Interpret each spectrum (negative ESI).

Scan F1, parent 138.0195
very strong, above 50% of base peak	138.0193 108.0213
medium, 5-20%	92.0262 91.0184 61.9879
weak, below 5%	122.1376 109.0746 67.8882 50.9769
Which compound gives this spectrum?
Ion C6H4NO3-, likely [M-H]- of C6H5NO3; structure open. Retention 33 s. Energy setting: 35.

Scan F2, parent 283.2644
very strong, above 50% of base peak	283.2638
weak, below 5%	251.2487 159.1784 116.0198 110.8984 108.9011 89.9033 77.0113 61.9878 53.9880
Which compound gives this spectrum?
Best ion formula, uncertain: C18H35O2-. Retention 34 s. Energy setting: 35.

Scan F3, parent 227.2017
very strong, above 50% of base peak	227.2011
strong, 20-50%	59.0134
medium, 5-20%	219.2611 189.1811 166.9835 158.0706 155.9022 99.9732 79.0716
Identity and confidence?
The ion is C14H27O2-. Retention 34 s. Energy setting: 35.

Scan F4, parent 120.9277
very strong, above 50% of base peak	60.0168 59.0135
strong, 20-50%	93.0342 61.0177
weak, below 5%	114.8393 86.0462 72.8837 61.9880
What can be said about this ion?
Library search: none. No formula scored well. The spectrum may be mixed. Retention 35 s. Energy setting: 35.

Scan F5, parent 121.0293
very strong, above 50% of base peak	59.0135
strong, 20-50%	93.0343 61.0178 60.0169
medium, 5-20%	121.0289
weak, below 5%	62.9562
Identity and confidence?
Ion C7H5O2-, likely [M-H]- of C7H6O2; structure open. Retention 36 s. Energy setting: 35.

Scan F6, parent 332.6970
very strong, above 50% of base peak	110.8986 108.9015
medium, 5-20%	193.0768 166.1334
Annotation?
Likely inorganic or metal-containing ion. Retention 36 s. Energy setting: 35.

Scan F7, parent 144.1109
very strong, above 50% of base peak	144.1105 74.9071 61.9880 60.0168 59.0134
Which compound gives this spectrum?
Best ion formula, uncertain: C8H15O2-. What was isolated is the M+1 isotope of that ion. Retention 36 s. Energy setting: 35.

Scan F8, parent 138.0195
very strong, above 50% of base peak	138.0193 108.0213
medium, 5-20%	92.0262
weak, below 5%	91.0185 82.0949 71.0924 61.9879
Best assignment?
Ion C6H4NO3-, likely [M-H]- of C6H5NO3; structure open. Retention 37 s. Energy setting: 35.

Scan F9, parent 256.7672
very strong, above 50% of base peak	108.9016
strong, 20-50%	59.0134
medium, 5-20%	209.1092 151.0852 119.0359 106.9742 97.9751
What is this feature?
Likely inorganic or metal-containing ion. A better scan would help confirm this. The spectrum may be mixed. Retention 37 s. Energy setting: 35.

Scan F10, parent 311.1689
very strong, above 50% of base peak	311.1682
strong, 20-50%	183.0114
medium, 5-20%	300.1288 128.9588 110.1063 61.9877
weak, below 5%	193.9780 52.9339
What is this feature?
Best ion formula, uncertain: C17H27O3S-. Retention 37 s. Energy setting: 35.

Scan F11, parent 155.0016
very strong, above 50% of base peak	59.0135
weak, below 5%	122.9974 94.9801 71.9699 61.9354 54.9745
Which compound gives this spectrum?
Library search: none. Formula candidates: C3H7O5S- (score 0.27, explains 72%); C5H4N2O2P- (score 0.14, explains 79%). Retention 37 s. Energy setting: 35.

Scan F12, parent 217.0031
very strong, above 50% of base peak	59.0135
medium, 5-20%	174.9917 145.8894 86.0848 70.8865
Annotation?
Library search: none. No formula scored well. Neutral losses: C2H2O to 174.9917. Retention 38 s. Energy setting: 35.

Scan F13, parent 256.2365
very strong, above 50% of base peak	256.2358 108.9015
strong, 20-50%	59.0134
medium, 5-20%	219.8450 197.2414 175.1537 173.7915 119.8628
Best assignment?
The ion is C16H31O2-. What was isolated is the M+1 isotope of that ion. The spectrum may be mixed. Retention 38 s. Energy setting: 35.

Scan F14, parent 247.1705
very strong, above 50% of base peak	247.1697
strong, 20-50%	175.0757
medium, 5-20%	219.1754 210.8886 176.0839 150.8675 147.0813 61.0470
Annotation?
Ion C16H23O2-, likely [M-H]- of C16H24O2; structure open. Retention 38 s. Energy setting: 35.
Possible structures for C16H24O2 [M-H]- (probability): Cc1cc(C(C)(C)CC(C)(C)C)cc(C=O)c1O 22%; Cc1cc(C=O)c(O)c(C(C)(C)CC(C)(C)C)c1 4%; something else 74%

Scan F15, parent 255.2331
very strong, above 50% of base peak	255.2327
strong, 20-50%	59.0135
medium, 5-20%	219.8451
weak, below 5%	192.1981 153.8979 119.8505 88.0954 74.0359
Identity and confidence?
Ion C16H31O2-, likely [M-H]- of C16H32O2; structure open. Retention 39 s. Energy setting: 35.
Possible structures for C16H32O2 [M-H]- (probability): Tetradecyl acetate, CCCCCCCCCCCCCCOC(C)=O 9%; tetradecan-2-yl acetate, CCCCCCCCCCCCC(C)OC(C)=O 4%; something else 87%

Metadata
Organism or sample type: Vibrio cholerae
MS platform: Thermo Fusion Orbitrap
Material: bacterial cells
Method: hilic neg
Strain: N16961 background
Title: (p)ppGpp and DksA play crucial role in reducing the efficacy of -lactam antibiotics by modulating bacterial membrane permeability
